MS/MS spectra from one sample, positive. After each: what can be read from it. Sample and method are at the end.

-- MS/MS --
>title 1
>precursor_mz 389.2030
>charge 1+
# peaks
57.070:114 <C4H9+>
70.065:502 <C4H8N+>
71.086:235 <C5H11+>
72.081:136 <C4H10N+>
84.081:138 <C5H10N+>
86.097:79 <C5H12N+>
89.060:92 <C4H9O2+>
120.081:58 <C8H10N+>
129.102:83 <C6H13N2O+>
147.077:86 <C5H11N2O3+>
149.023:999 <C8H5O3+>
167.034:100 <C8H7O4+>
215.139:682 <C10H19N2O3+ (C6H10N2O4 lost)>
216.142:74
Annotation: C16H29N4O7+; most likely C16H28N4O7 as [M+H]+. No structure assigned. (p = 0.85). It comes off at 37 s.
Ranked candidates for C16H28N4O7 [M+H]+: 17% CC(C)C(NC(=O)C1CCCN1C(=O)C(CO)NC(=O)C(N)CO)C(=O)O (in silico) | 3% CC(C)C(NC(=O)C1CCCN1)C(=O)NC(CO)C(=O)NC(CO)C(=O)O (in silico) | 80% none of these

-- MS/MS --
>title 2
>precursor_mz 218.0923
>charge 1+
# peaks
60.045:182 <C2H6NO+ (C9H6N2O lost)>
72.081:206
80.050:168 <C5H6N+ (C6H6N2O2 lost)>
86.096:92
90.055:61 <C3H8NO2+ (C8H4N2 lost)>
95.060:286 <C5H7N2+ (C6H5NO2 lost)>
132.102:304
147.092:59 <C9H11N2+ (C2HNO2 lost)>
159.113:112
173.128:94
174.103:999 <C10H12N3+ (CO2 lost)>
175.106:111
190.098:85 <C10H12N3O+ (CO lost)>
218.092:417 <precursor>
Annotation: Tentative composition C11H12N3O2+. (p = 0.69). It comes off at 39 s.

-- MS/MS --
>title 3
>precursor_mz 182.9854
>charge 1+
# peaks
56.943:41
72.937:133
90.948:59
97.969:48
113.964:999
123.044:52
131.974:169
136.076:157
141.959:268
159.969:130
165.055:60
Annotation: Likely inorganic or metal-containing ion. (p = 0.80). It comes off at 40 s.

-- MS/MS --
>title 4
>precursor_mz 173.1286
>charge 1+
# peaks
60.056:248
69.070:75 <C5H9+ (C3H8N2O2 lost)>
70.065:393 <C4H8N+ (C4H9NO2 lost)>
86.097:999 <C5H12N+ (C3H5NO2 lost)>
97.065:93 <C6H9O+ (C2H8N2O lost)>
116.071:393 <C5H10NO2+ (C3H7N lost)>
127.087:110 <C6H11N2O+ (C2H6O lost)>
127.123:350 <C7H15N2+ (CH2O2 lost)>
131.951:79
132.102:117 <C6H14NO2+ (C2H3N lost)>
149.940:83
149.961:135
150.014:148
173.129:728 <precursor>
Annotation: C8H17N2O2+; most likely C8H16N2O2 as [M+H]+. No structure assigned. Class: Carboxylic acids and derivatives. (p = 0.78). It comes off at 42 s.

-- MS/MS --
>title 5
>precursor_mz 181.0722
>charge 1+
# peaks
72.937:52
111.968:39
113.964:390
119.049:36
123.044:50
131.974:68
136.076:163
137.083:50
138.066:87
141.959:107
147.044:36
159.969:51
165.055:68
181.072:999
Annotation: Ion formula C7H9N4O2+; adduct and structure open. It comes off at 43 s.

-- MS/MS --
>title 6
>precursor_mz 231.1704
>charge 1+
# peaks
60.081:109 <C3H10N+ (C8H13NO3 lost)>
69.070:45 <C5H9+ (C6H14N2O3 lost)>
85.028:999 <C4H5O2+ (C7H18N2O lost)>
86.096:964 <C5H12N+ (C6H11NO3 lost)>
87.100:69
173.081:155
231.170:43 <precursor>
Annotation: C11H23N2O3+; most likely C11H22N2O3 as [M+H]+. No structure assigned. (p = 0.95). It comes off at 43 s.
Ranked candidates for C11H22N2O3 [M+H]+: 11% H-Ile-Val-OH, CCC(C)C(N)C(=O)NC(C(=O)O)C(C)C | 5% Leucylvaline, CC(C)CC(N)C(=O)NC(C(=O)O)C(C)C | 84% none of these

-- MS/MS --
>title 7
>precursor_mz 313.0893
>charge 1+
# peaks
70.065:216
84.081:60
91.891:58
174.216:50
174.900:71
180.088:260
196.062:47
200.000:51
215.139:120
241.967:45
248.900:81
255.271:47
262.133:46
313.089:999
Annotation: Low-mass fragments fit 84.081 C5H10N+, 70.065 C4H8N+. It comes off at 43 s.

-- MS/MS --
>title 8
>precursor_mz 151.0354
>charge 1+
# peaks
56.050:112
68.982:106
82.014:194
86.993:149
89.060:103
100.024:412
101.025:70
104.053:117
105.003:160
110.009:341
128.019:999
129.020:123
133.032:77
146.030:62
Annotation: Probably not a sample metabolite as such: magnesium adduct ion, MgC5H7N2O2+. (p = 0.79). It comes off at 44 s.

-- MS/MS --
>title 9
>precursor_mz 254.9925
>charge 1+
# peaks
74.006:96 <C2H4NS+ (C4H7NO3S2 lost)>
84.081:85 <C5H10N+ (CHNO3S3 lost)>
89.060:69 <C4H9O2+ (C2H2N2OS3 lost)>
105.978:373 <C2H4NS2+ (C4H7NO3S lost)>
122.027:114 <C3H8NO2S+ (C3H3NOS2 lost)>
127.039:66 <C6H7O3+ (H4N2S3 lost)>
153.999:101 <C3H8NO2S2+ (C3H3NOS lost)>
174.022:999 <C6H8NO3S+ (H3NS2 lost)>
175.026:70
191.118:86
203.979:183 <C6H6NO3S2+ (H5NS lost)>
227.139:104
237.966:291 <C6H8NO3S3+ (NH3 lost)>
254.992:70 <precursor>
Annotation: C6H11N2O3S3+; most likely C6H10N2O3S3 as [M+H]+. No structure assigned. (p = 0.71). It comes off at 45 s.
Ranked candidates for C6H10N2O3S3 [M+H]+: 11% NC1CSSSCC(C(=O)O)NC1=O (in silico) | 89% none of these

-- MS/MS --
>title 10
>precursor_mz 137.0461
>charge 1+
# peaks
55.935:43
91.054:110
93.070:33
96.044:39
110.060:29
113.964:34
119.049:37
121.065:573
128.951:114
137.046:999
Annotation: Tentative composition C5H5N4O+. It comes off at 45 s.

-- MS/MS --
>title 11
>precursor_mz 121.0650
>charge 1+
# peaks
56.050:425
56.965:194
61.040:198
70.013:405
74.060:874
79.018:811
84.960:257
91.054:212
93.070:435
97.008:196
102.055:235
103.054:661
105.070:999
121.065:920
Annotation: Ion formula C8H9O+; adduct and structure open. It comes off at 47 s.

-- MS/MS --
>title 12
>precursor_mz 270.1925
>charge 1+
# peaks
84.960:61
98.060:47 <C5H8NO+ (C7H16N4O lost)>
148.112:40 <C10H14N+ (C2H10N4O2 lost)>
174.900:69
182.166:35 <C10H20N3+ (C2H4N2O2 lost)>
183.149:198 <C10H19N2O+ (C2H5N3O lost)>
184.153:41
192.911:39
211.144:753 <C11H19N2O2+ (CH5N3 lost)>
212.103:48
212.148:81
248.900:65
253.166:174 <C12H21N4O2+ (NH3 lost)>
270.192:999 <precursor>
Annotation: [M+H]+ of C12H23N5O2; a weak lead is cyclo(L-Leu-Arg), CC(C)CC1NC(=O)C(CCCNC(=N)N)NC1=O or something close to it. (p = 0.50). It comes off at 48 s.
Ranked candidates for C12H23N5O2 [M+H]+: 36% cyclo(L-Leu-Arg), CC(C)CC1NC(=O)C(CCCNC(=N)N)NC1=O | 8% CCC(C)C1NC(=O)C(CCCNC(=N)N)NC1=O (in silico) | 56% none of these

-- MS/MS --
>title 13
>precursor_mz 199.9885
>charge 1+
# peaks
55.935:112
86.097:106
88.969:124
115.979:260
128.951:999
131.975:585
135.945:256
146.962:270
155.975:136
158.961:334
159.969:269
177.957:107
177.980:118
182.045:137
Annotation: Likely inorganic or metal-containing ion. (p = 0.80). It comes off at 48 s.

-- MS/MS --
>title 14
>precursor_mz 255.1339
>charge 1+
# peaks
82.065:43 <C5H8N+ (C7H11NO4 lost)>
84.081:122 <C5H10N+ (C7H9NO4 lost)>
94.065:92 <C6H8N+ (C6H11NO4 lost)>
148.112:868 <C10H14N+ (C2H5NO4 lost)>
149.115:101
158.096:162 <C11H12N+ (CH7NO4 lost)>
175.123:999 <C11H15N2+ (CH4O4 lost)>
176.107:67 <C11H14NO+ (CH5NO3 lost)>
176.127:131
219.113:57 <C12H15N2O2+ (2 H2O lost)>
237.123:87 <C12H17N2O3+ (H2O lost)>
Annotation: [M+H]+ of C12H18N2O4; best candidate, uncertain: pyrraline, NC(CCCCn1c(C=O)ccc1CO)C(=O)O. (p = 0.69). It comes off at 49 s.
Ranked candidates for C12H18N2O4 [M+H]+: 69% pyrraline, NC(CCCCn1c(C=O)ccc1CO)C(=O)O | 4% NC(CCCCc1cc(CO)[nH]c1C=O)C(=O)O | 27% none of these

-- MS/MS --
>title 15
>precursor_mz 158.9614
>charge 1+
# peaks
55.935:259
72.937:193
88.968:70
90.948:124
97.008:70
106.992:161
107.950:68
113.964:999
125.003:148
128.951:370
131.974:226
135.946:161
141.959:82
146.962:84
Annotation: Likely inorganic or metal-containing ion. (p = 0.80). It comes off at 49 s.

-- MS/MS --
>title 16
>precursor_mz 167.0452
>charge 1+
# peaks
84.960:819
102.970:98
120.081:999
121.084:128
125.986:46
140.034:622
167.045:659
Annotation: Probably not a sample metabolite as such: calcium adduct ion, CaCH11N4O3+. (p = 0.51). It comes off at 50 s.

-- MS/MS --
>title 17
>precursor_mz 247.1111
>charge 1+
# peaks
56.050:286 <C3H6N+ (C7H13NO3S lost)>
61.011:61 <C2H5S+ (C8H14N2O3 lost)>
70.029:72 <C3H4NO+ (C7H15NO2S lost)>
70.065:125 <C4H8N+ (C6H11NO3S lost)>
74.024:41 <C2H4NO2+ (C8H15NOS lost)>
86.096:265 <C5H12N+ (C5H7NO3S lost)>
88.039:45 <C3H6NO2+ (C7H13NOS lost)>
104.053:650 <C4H10NS+ (C6H9NO3 lost)>
116.071:999 <C5H10NO2+ (C5H9NOS lost)>
117.074:57
132.102:136 <C6H14NO2+ (C4H5NOS lost)>
199.108:90 <C9H15N2O3+ (CH4S lost)>
201.124:223 <C9H17N2O3+ (CH2S lost)>
247.111:159 <precursor>
Annotation: Likely Methionylproline, CSCCC(N)C(=O)N1CCCC1C(=O)O or a close isomer (C10H18N2O3S, [M+H]+). (p = 0.75). It comes off at 50 s.
Ranked candidates for C10H18N2O3S [M+H]+: 75% Methionylproline, CSCCC(N)C(=O)N1CCCC1C(=O)O | 25% none of these

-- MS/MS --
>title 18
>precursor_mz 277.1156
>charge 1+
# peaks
84.081:151 <C5H10N+ (C7H8NNaO4 lost)>
86.096:220 <C5H12N+ (C7H6NNaO4 lost)>
116.071:506 <C5H10NO2+ (C7H8NNaO2 lost)>
120.081:173 <C8H10N+ (C4H8NNaO4 lost)>
132.066:165 <C5H10NO3+ (C7H8NNaO lost)>
136.076:523 <C8H10NO+ (C4H8NNaO3 lost)>
197.891:134
201.033:448
202.036:124
213.923:230
218.059:275
232.094:563 <C11H15NNaO3+ (CH3NO lost)>
253.881:123
277.115:999 <precursor>
Annotation: C12H18N2NaO4+; most likely C12H18N2O4 as [M+Na]+. No structure assigned. Class: Carboxylic acids and derivatives. This scan alone may not settle the call. (p = 0.82). It comes off at 51 s.

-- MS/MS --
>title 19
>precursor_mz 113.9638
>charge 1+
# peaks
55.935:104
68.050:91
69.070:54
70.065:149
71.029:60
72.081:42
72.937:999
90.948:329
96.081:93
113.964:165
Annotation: Probably not a sample metabolite as such: iron adduct ion, FeC2H4NO+. (p = 0.97). It comes off at 52 s.

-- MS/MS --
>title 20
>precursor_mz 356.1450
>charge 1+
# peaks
70.065:231 <C4H8N+>
84.044:203 <C4H6NO+>
84.081:48 <C5H10N+>
102.055:58 <C4H8NO2+>
116.071:999 <C5H10NO2+>
117.074:44
178.073:67
195.077:52 <C9H11N2O3+ (C6H11NO4 lost)>
224.078:108
241.082:50 <C10H13N2O5+ (C5H9NO2 lost)>
Annotation: C15H22N3O7+; most likely C15H21N3O7 as [M+H]+. No structure assigned. (p = 0.71). It comes off at 52 s.
Ranked candidates: 18% Glu-Glu-Pro, NC(CCC(=O)O)C(=O)NC(CCC(=O)O)C(=O)N1CCCC1C(=O)O as [M+H-H2O]+ | 13% O=C(O)CCC(NC(=O)C1CCC(=O)N1)C(=O)N1CCCC1C(=O)O as [M+H]+ (in silico) | 69% none of these

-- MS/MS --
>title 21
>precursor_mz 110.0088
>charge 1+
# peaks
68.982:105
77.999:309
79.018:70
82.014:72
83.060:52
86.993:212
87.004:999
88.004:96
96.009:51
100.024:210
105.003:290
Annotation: Probably not a sample metabolite as such: magnesium adduct ion, MgC3H4NO2+. (p = 0.94). It comes off at 55 s.

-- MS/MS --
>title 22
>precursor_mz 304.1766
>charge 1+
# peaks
86.096:145 <C5H12N+>
90.977:41
98.060:88 <C5H8NO+>
120.081:46 <C8H10N+ (C7H12N4O2 lost)>
132.102:79 <C6H14NO2+ (C9H8N4 lost)>
145.061:50
173.056:42
200.107:41 <C13H14NO+ (C2H8N4O lost)>
217.134:248 <C13H17N2O+ (C2H5N3O lost)>
244.145:49 <C14H18N3O+ (CH4N2O lost)>
245.128:829 <C14H17N2O2+ (CH5N3 lost)>
246.132:125
287.150:148 <C15H19N4O2+ (NH3 lost)>
304.177:999 <precursor>
Annotation: [M+H]+ of C15H21N5O2; a weak lead is N=C(N)NCCCC1NC(=O)C(Cc2ccccc2)NC1=O or something close to it. (p = 0.55). It comes off at 56 s.
Ranked candidates for C15H21N5O2 [M+H]+: 55% N=C(N)NCCCC1NC(=O)C(Cc2ccccc2)NC1=O | 45% none of these

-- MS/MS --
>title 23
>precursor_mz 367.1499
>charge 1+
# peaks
85.028:131 <C4H5O2+>
130.065:186 <C9H8N+>
144.081:327 <C10H10N+>
146.060:340 <C9H8NO+>
156.081:363 <C11H10N+>
188.071:793 <C11H10NO2+ (C6H13NO5 lost)>
202.086:148 <C12H12NO2+ (C5H11NO5 lost)>
218.066:136 <C8H12NO6+ (C9H11NO lost)>
221.129:199 <C12H17N2O2+ (C5H6O5 lost)>
229.097:999 <C13H13N2O2+ (C4H10O5 lost)>
258.113:159 <C15H16NO3+ (C2H7NO4 lost)>
276.123:238 <C15H18NO4+ (C2H5NO3 lost)>
332.113:397 <C17H18NO6+ (H2O + NH3 lost)>
349.140:377 <C17H21N2O6+ (H2O lost)>
Annotation: Likely 1-beta-D-Glucopyranosyl-L-tryptophan, NC(Cc1cn(C2OC(CO)C(O)C(O)C2O)c2ccccc12)C(=O)O or a close isomer (C17H22N2O7, [M+H]+). (p = 0.84). It comes off at 57 s.
Ranked candidates for C17H22N2O7 [M+H]+: 30% Tryptophan 2-C-mannoside, NC(Cc1c(C2OC(CO)C(O)C(O)C2O)[nH]c2ccccc12)C(=O)O | 22% 1-beta-D-Glucopyranosyl-L-tryptophan, NC(Cc1cn(C2OC(CO)C(O)C(O)C2O)c2ccccc12)C(=O)O | 3% O=C(O)C1Cc2c([nH]c3ccccc23)C(C(O)C(O)C(O)C(O)CO)N1 | 45% none of these

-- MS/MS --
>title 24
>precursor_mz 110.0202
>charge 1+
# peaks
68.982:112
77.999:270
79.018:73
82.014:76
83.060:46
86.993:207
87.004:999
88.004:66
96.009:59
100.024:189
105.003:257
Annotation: Probably not a sample metabolite as such: magnesium adduct ion, MgC2H4N3O+. (p = 0.65). It comes off at 58 s.

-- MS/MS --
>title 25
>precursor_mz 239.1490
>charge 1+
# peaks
73.029:92 <C3H5O2+ (C7H18O4 lost)>
84.081:62
89.060:999 <C4H9O2+ from *CCOCCO>
91.891:60
120.012:84
122.027:72
133.086:401 <C6H13O3+ from *CCOCCOCCO>
151.021:73
151.983:96
192.102:85
193.106:65
195.123:137 <C8H19O5+ (C2H4O lost)>
216.951:113
234.961:62
Annotation: Likely pentaethylene glycol, OCCOCCOCCOCCOCCO (C10H22O6, [M+H]+). Class: Organooxygen compounds. This scan alone may not settle the call. (p = 0.84). It comes off at 60 s.
Ranked candidates for C10H22O6 [M+H]+: 84% pentaethylene glycol, OCCOCCOCCOCCOCCO | 16% none of these

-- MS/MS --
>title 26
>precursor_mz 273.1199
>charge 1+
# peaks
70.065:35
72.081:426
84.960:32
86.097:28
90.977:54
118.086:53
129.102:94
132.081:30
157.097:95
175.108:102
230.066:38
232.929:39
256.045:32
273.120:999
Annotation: Low-mass fragments fit 157.097 C7H13N2O2+, 132.081 C9H10N+, 129.102 C6H13N2O+, 118.086 C5H12NO2+, 86.097 C5H12N+, 72.081 C4H10N+, 70.065 C4H8N+. It comes off at 61 s.

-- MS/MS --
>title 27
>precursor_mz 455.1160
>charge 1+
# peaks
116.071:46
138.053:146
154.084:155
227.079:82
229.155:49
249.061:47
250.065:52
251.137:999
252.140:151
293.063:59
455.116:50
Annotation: Ion formula C18H24NaO12+; adduct and structure open. Another ion of the same compound would help confirm this. Some main peaks are unassigned, so the spectrum may be mixed. It comes off at 63 s.

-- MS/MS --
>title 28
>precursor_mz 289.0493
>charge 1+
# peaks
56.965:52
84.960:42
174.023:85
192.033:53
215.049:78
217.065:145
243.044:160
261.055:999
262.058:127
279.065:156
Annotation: Precursor loses CO to 261.055, CH2O2 to 243.044. It comes off at 64 s.

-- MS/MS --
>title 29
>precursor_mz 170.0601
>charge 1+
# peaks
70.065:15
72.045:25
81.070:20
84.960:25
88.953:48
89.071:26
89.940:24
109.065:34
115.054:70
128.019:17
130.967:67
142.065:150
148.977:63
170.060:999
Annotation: C11H8NO+; most likely C11H7NO as [M+H]+. No structure assigned. It comes off at 65 s.

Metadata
Organism: Homo sapiens
Instrument: Q Exactive
Study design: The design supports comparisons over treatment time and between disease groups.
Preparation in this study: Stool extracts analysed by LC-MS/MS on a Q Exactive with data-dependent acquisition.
Clinical group: Crohn's disease
Time: week 2
Material: feces
Title: Untargeted Metabolomics Samples UCSD
